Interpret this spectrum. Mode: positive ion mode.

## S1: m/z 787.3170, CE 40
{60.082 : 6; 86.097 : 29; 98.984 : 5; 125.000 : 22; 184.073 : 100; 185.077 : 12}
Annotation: Fragments with one fitting formula: 86.097 C5H12N+, 60.082 C3H10N+. The spectrum may be mixed. tR 9.5 min.

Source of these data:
Source: Mus musculus
MS platform: Thermo Q Exactive Plus Orbitrap
Material: heart
Method: positive ion mode, reversed phase C18
Treatment: transverse aortic constriction
Genotype: Fgf21 floxed control (wild type)
Time: 2 weeks post-surgery
Run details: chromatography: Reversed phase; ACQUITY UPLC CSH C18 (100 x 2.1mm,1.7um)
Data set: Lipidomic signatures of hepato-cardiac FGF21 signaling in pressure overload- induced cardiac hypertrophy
